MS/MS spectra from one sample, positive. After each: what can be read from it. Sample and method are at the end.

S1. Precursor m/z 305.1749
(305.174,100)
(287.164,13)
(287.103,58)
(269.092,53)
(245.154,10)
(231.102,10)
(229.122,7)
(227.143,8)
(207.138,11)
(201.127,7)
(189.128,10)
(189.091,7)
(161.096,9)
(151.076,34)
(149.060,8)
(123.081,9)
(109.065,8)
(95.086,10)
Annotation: The ion is C18H25O4+. Retention time: 442 s.
Peaks: 95.086: C7H11+; 109.065: C7H9O+; 149.060: C9H9O2+; 151.076: C9H11O2+; 161.096: C11H13O+; 189.091: C12H13O2+; 189.128: C13H17O+; 201.127: C14H17O+; 207.138: C13H19O2+; 227.143: C16H19O+; 229.122: C15H17O2+; 231.102: C14H15O3+; 245.154: C16H21O2+; 287.164: C18H23O3+; 305.174: C18H25O4+ precursor

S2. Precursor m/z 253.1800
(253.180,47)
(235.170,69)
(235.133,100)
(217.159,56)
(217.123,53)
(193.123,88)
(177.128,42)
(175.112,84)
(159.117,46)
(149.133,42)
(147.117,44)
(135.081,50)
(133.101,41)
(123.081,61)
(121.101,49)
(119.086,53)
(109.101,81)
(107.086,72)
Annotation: Ion C15H25O3+, likely [M+H]+ of C15H24O3; structure open. Retention time: 455 s.
Peaks: 107.086: C8H11+; 109.101: C8H13+; 119.086: C9H11+; 135.081: C9H11O+; 147.117: C11H15+; 149.133: C11H17+; 159.117: C12H15+; 175.112: C12H15O+; 177.128: C12H17O+; 193.123: C12H17O2+; 217.159: C15H21O+; 235.170: C15H23O2+; 253.180: C15H25O3+ precursor

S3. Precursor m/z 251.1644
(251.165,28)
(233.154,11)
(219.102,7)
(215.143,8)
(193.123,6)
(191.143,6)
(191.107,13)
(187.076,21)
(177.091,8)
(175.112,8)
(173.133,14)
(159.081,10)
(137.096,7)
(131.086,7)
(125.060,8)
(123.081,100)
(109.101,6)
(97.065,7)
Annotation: Ion C15H23O3+, likely [M+H]+ of C15H22O3; structure open. Retention time: 459 s.
Peaks: 97.065: C6H9O+; 109.101: C8H13+; 125.060: C7H9O2+; 131.086: C10H11+; 173.133: C13H17+; 175.112: C12H15O+; 177.091: C11H13O2+; 191.107: C12H15O2+; 191.143: C13H19O+; 193.123: C12H17O2+; 215.143: C15H19O+; 233.154: C15H21O2+; 251.165: C15H23O3+ precursor

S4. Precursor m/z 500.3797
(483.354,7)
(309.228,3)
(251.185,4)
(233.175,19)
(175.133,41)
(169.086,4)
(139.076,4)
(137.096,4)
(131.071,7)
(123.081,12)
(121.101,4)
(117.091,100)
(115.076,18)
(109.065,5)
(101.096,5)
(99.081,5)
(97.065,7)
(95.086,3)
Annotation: [M+NH4]+ of C24H50O9, probably PPG (8), CC(O)COC(C)COC(C)COC(C)COC(C)COC(C)COC(C)COC(C)CO. Retention time: 462 s.
Peaks: 97.065: C6H9O+; 99.081: C6H11O+; 101.096: C6H13O+; 109.065: C7H9O+; 115.076: C6H11O2+; 117.091: C6H13O2+; 131.071: C6H11O3+; 139.076: C8H11O2+; 175.133: C9H19O3+; 233.175: C12H25O4+; 251.185: C12H27O5+; 483.354: C24H51O9+
Ranked candidates for C24H50O9 [M+NH4]+: PPG (8), CC(O)COC(C)COC(C)COC(C)COC(C)COC(C)COC(C)COC(C)CO (0.73); OCCCOCCCOCCCOCCCOCCCOCCCOCCCOCCCO (0.05); CC(O)COC(C)COC(C)COC(C)COCC(C)OCC(C)OCC(C)OCC(C)O (0.04); other (0.18)

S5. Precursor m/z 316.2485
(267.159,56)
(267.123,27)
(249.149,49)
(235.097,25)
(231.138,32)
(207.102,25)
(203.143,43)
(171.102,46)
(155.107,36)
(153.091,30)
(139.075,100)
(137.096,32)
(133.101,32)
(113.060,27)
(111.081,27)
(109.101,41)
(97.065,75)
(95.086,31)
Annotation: Ion C17H34NO4+, likely [M+NH4]+ of C17H30O4; structure open. Retention time: 462 s.
Peaks: 95.086: C7H11+; 97.065: C6H9O+; 109.101: C8H13+; 111.081: C7H11O+; 113.060: C6H9O2+; 139.075: C8H11O2+; 153.091: C9H13O2+; 155.107: C9H15O2+; 171.102: C9H15O3+; 203.143: C14H19O+

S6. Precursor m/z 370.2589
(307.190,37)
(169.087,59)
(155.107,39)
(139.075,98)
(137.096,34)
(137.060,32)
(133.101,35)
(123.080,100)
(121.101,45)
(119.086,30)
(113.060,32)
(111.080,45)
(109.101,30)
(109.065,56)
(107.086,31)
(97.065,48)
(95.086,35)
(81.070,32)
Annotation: Ion C20H36NO5+, likely [M+NH4]+ of C20H32O5; structure open. Retention time: 466 s.
Peaks: 81.070: C6H9+; 95.086: C7H11+; 97.065: C6H9O+; 107.086: C8H11+; 109.065: C7H9O+; 109.101: C8H13+; 111.080: C7H11O+; 113.060: C6H9O2+; 119.086: C9H11+; 137.060: C8H9O2+; 139.075: C8H11O2+; 155.107: C9H15O2+; 169.087: C9H13O3+; 307.190: C18H27O4+
Ranked candidates for C20H32O5 [M+NH4]+: CCCCCC=CC=CC1CC(C(O)CC=CCCCC(=O)O)OO1 (0.08); other (0.92)

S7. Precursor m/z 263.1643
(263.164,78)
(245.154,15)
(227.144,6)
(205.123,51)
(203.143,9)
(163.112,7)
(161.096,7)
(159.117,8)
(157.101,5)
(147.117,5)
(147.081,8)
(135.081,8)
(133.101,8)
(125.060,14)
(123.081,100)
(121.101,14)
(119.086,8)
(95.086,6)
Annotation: The ion is C16H23O3+. This scan alone may not settle the call. Retention time: 474 s.
Peaks: 95.086: C7H11+; 119.086: C9H11+; 125.060: C7H9O2+; 135.081: C9H11O+; 147.081: C10H11O+; 147.117: C11H15+; 157.101: C12H13+; 159.117: C12H15+; 161.096: C11H13O+; 163.112: C11H15O+; 203.143: C14H19O+; 205.123: C13H17O2+; 227.144: C16H19O+; 245.154: C16H21O2+; 263.164: C16H23O3+ precursor

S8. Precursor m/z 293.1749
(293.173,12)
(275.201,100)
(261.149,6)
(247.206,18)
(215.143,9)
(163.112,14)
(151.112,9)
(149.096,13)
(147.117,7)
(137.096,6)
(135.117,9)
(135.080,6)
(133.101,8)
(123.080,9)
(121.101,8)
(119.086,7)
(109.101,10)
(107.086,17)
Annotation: The ion is C17H25O4+. Much of the strong signal is not assigned to this ion. Retention time: 476 s.

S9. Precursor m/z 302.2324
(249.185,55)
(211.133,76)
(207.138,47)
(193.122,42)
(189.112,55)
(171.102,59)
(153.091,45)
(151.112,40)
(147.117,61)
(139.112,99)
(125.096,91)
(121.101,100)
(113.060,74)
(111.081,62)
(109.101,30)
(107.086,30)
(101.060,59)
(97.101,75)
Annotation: Best ion formula, uncertain: C16H32NO4+. Retention time: 477 s.
Peaks: 97.101: C7H13+; 101.060: C5H9O2+; 107.086: C8H11+; 109.101: C8H13+; 111.081: C7H11O+; 113.060: C6H9O2+; 125.096: C8H13O+; 139.112: C9H15O+; 147.117: C11H15+; 151.112: C10H15O+; 153.091: C9H13O2+; 171.102: C9H15O3+; 189.112: C9H17O4+; 207.138: C13H19O2+; 249.185: C16H25O2+

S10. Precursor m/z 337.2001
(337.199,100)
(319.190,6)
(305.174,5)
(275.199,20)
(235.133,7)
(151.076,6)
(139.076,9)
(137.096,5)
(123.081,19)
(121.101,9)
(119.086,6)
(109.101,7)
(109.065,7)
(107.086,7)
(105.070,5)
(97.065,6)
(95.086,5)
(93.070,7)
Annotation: Neutral losses: H2O to 319.190, CH4O to 305.174. By mass alone: 151.076 C9H11O2+, 139.076 C8H11O2+, 119.086 C9H11+, 109.101 C8H13+, 109.065 C7H9O+, 107.086 C8H11+, 105.070 C8H9+, 97.065 C6H9O+, 95.086 C7H11+, 93.070 C7H9+. No confident formula. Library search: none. Retention time: 479 s.

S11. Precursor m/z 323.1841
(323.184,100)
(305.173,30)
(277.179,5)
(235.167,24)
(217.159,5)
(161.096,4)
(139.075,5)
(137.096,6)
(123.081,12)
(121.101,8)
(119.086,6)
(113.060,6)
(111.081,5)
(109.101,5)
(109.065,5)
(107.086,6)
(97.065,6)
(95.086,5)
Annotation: Best ion formula, uncertain: C16H28NaO5+. Another ion of the same compound would help confirm this. Retention time: 480 s.
Peaks: 95.086: C7H11+; 97.065: C6H9O+; 107.086: C8H11+; 109.065: C7H9O+; 109.101: C8H13+; 111.081: C7H11O+; 113.060: C6H9O2+; 119.086: C9H11+; 139.075: C8H11O2+; 161.096: C11H13O+; 217.159: C15H21O+; 235.167: C13H24NaO2+; 305.173: C16H26NaO4+; 323.184: C16H28NaO5+ precursor

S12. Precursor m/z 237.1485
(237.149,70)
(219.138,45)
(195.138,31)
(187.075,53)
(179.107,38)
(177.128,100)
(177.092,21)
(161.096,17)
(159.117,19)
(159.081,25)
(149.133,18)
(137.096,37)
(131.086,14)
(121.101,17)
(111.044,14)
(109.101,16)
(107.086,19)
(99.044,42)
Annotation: Ion C14H21O3+, likely [M+H]+ of C14H20O3; structure open. Retention time: 489 s.
Peaks: 99.044: C5H7O2+; 107.086: C8H11+; 109.101: C8H13+; 111.044: C6H7O2+; 131.086: C10H11+; 149.133: C11H17+; 159.081: C11H11O+; 159.117: C12H15+; 161.096: C11H13O+; 177.092: C11H13O2+; 177.128: C12H17O+; 179.107: C11H15O2+; 195.138: C12H19O2+; 219.138: C14H19O2+; 237.149: C14H21O3+ precursor
Ranked candidates for C14H20O3 [M+H]+: CC(=O)C=C(C)C12OOC(C=C1C)CC2(C)C (0.22); CC(=O)C=C(C)C12OC1(C)C1OC1CC2(C)C (0.13); CC(=O)C=CC12OC1(C)C1(CCC2(C)C)CO1 (0.11); CC(=O)CCCC(C)=CC1CC(C)=CC(=O)O1 (0.04); other (0.50)

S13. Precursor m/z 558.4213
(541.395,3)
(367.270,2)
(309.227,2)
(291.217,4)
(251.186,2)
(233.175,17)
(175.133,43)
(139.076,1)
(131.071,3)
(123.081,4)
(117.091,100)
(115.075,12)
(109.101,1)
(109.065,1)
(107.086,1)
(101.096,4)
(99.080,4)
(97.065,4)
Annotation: [M+NH4]+ of C27H56O10; best candidate, uncertain: PPG (9), CC(O)COC(C)COC(C)COC(C)COC(C)COC(C)COC(C)COC(C)COC(C)CO. Likely class: Organooxygen compounds. Retention time: 497 s.
Peaks: 99.080: C6H11O+; 115.075: C6H11O2+; 117.091: C6H13O2+; 175.133: C9H19O3+; 233.175: C12H25O4+
Ranked candidates for C27H56O10 [M+NH4]+: PPG (9), CC(O)COC(C)COC(C)COC(C)COC(C)COC(C)COC(C)COC(C)COC(C)CO (0.67); other (0.33)

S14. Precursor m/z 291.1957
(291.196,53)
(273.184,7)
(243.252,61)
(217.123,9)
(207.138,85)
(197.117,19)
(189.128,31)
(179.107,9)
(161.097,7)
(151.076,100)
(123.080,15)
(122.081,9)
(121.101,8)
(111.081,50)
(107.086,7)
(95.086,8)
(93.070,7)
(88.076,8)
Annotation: Ion C18H27O3+, likely [M+H]+ of C18H26O3; structure open. Retention time: 498 s.
Peaks: 93.070: C7H9+; 95.086: C7H11+; 107.086: C8H11+; 111.081: C7H11O+; 151.076: C9H11O2+; 161.097: C11H13O+; 179.107: C11H15O2+; 189.128: C13H17O+; 197.117: C11H17O3+; 207.138: C13H19O2+; 217.123: C14H17O2+; 291.196: C18H27O3+ precursor

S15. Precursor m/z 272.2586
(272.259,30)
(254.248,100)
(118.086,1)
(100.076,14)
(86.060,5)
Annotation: Ion C16H34NO2+, likely [M+H]+ of C16H33NO2; structure open. Retention time: 504 s.
Peaks: 86.060: C4H8NO+; 100.076: C5H10NO+; 254.248: C16H32NO+; 272.259: C16H34NO2+ precursor
Ranked candidates for C16H33NO2 [M+H]+: CCCCCCCCCCCCN1CCOC(O)C1 (in silico) (0.11); other (0.89)

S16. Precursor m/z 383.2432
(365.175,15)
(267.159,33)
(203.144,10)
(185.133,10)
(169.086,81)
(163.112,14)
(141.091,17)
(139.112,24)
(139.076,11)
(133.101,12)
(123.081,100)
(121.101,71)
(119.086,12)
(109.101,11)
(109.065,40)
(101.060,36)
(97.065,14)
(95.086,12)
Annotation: Ion C21H35O6+, likely [M+H]+ of C21H34O6; structure open. Retention time: 510 s.
Peaks: 95.086: C7H11+; 97.065: C6H9O+; 101.060: C5H9O2+; 109.065: C7H9O+; 109.101: C8H13+; 119.086: C9H11+; 139.076: C8H11O2+; 139.112: C9H15O+; 141.091: C8H13O2+; 163.112: C11H15O+; 169.086: C9H13O3+; 185.133: C14H17+; 203.144: C14H19O+; 267.159: C15H23O4+

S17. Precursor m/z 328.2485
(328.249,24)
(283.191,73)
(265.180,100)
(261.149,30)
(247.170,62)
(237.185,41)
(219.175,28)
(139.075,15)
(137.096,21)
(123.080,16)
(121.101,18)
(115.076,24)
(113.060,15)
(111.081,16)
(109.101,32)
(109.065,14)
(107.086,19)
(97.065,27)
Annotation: Ion C18H34NO4+, likely [M+NH4]+ of C18H30O4; structure open. Retention time: 512 s.
Peaks: 97.065: C6H9O+; 107.086: C8H11+; 109.065: C7H9O+; 109.101: C8H13+; 111.081: C7H11O+; 113.060: C6H9O2+; 115.076: C6H11O2+; 139.075: C8H11O2+; 219.175: C15H23O+; 237.185: C15H25O2+; 247.170: C16H23O2+; 265.180: C16H25O3+; 283.191: C16H27O4+; 328.249: C18H34NO4+ precursor

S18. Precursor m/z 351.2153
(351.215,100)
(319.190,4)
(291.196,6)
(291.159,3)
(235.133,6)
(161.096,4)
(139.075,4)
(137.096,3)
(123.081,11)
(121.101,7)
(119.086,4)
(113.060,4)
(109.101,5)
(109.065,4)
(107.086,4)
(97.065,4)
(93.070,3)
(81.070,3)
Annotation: Ion C18H32NaO5+, likely [M+Na]+ of C18H32O5; structure open. Another ion of the same compound would help confirm this. Retention time: 513 s.
Peaks: 81.070: C6H9+; 93.070: C7H9+; 97.065: C6H9O+; 107.086: C8H11+; 109.065: C7H9O+; 109.101: C8H13+; 113.060: C6H9O2+; 119.086: C9H11+; 139.075: C8H11O2+; 161.096: C11H13O+; 291.196: C18H27O3+; 351.215: C18H32NaO5+ precursor

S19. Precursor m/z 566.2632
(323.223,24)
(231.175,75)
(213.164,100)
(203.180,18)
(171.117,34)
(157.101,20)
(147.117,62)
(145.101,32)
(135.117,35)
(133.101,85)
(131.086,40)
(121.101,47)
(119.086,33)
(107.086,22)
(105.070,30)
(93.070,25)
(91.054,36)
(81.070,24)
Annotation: Tentatively the lipid SQMG 16:4 (C25H40O11S, [M+NH4]+). Retention time: 528 s.
Peaks: 81.070: C6H9+; 91.054: C7H7+; 93.070: C7H9+; 105.070: C8H9+; 107.086: C8H11+; 119.086: C9H11+; 131.086: C10H11+; 135.117: C10H15+; 145.101: C11H13+; 147.117: C11H15+; 157.101: C12H13+; 171.117: C13H15+; 203.180: C15H23+; 213.164: C16H21+; 231.175: C16H23O+; 323.223: C19H31O4+

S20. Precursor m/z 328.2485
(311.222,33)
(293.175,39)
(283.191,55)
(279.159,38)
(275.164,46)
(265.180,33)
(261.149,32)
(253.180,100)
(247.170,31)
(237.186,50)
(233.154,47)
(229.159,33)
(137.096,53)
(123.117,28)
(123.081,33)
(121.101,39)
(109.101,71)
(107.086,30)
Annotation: Best ion formula, uncertain: C18H34NO4+. Retention time: 534 s.
Peaks: 107.086: C8H11+; 109.101: C8H13+; 123.117: C9H15+; 229.159: C16H21O+; 233.154: C15H21O2+; 237.186: C15H25O2+; 247.170: C16H23O2+; 253.180: C15H25O3+; 265.180: C16H25O3+; 283.191: C16H27O4+; 311.222: C18H31O4+

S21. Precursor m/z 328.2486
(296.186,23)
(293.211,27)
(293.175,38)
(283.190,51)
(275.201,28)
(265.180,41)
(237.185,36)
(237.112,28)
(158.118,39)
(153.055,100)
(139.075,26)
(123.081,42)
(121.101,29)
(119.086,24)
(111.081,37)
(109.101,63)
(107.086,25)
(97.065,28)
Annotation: Best ion formula, uncertain: C18H34NO4+. Retention time: 541 s.
Peaks: 97.065: C6H9O+; 107.086: C8H11+; 109.101: C8H13+; 111.081: C7H11O+; 119.086: C9H11+; 139.075: C8H11O2+; 153.055: C8H9O3+; 158.118: C8H16NO2+; 237.185: C15H25O2+; 265.180: C16H25O3+; 275.201: C18H27O2+; 283.190: C16H27O4+; 293.211: C18H29O3+

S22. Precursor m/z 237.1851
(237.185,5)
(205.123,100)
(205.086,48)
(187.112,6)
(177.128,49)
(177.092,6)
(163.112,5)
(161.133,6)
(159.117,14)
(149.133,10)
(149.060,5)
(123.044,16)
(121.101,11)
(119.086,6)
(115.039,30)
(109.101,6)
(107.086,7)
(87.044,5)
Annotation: The ion is C15H25O2+. Much of the strong signal is not assigned to this ion. Retention time: 546 s.

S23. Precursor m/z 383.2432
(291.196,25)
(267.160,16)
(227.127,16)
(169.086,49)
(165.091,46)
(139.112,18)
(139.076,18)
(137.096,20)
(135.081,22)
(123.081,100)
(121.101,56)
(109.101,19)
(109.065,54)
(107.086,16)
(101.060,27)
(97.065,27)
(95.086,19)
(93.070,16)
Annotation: Ion C21H35O6+, likely [M+H]+ of C21H34O6; structure open. Retention time: 546 s.
Peaks: 93.070: C7H9+; 95.086: C7H11+; 97.065: C6H9O+; 101.060: C5H9O2+; 107.086: C8H11+; 109.065: C7H9O+; 109.101: C8H13+; 135.081: C9H11O+; 139.076: C8H11O2+; 139.112: C9H15O+; 165.091: C10H13O2+; 169.086: C9H13O3+; 227.127: C12H19O4+; 267.160: C15H23O4+; 291.196: C18H27O3+

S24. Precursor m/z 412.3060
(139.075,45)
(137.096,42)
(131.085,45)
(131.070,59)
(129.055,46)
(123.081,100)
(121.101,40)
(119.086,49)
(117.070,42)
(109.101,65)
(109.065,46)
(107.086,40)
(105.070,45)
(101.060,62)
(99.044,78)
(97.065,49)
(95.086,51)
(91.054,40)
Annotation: Ion C23H42NO5+, likely [M+NH4]+ of C23H38O5; structure open. Retention time: 548 s.
Peaks: 91.054: C7H7+; 95.086: C7H11+; 97.065: C6H9O+; 99.044: C5H7O2+; 101.060: C5H9O2+; 105.070: C8H9+; 107.086: C8H11+; 109.065: C7H9O+; 109.101: C8H13+; 117.070: C9H9+; 119.086: C9H11+; 129.055: C6H9O3+; 131.070: C6H11O3+; 131.085: C10H11+; 139.075: C8H11O2+

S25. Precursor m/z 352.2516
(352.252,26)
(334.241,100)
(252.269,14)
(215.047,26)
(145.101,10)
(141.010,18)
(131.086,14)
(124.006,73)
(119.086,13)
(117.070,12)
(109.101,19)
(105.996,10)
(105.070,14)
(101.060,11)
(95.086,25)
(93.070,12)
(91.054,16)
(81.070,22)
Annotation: Best ion formula, uncertain: C17H38NO4S+. The call may need more than this one scan. Retention time: 576 s.
Peaks: 81.070: C6H9+; 91.054: C7H7+; 93.070: C7H9+; 95.086: C7H11+; 101.060: C5H9O2+; 105.070: C8H9+; 105.996: C2H4NO2S+; 109.101: C8H13+; 117.070: C9H9+; 119.086: C9H11+; 124.006: C2H6NO3S+; 131.086: C10H11+; 145.101: C11H13+; 252.269: C17H34N+; 334.241: C17H36NO3S+; 352.252: C17H38NO4S+ precursor

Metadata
Species: Pseudo-nitzschia cuspidata
MS platform: Q Exactive
Run details: treatment: jasmonic acid; method: Q Exactive
Project: 220420 PcuspJA EnvMetabOrbi
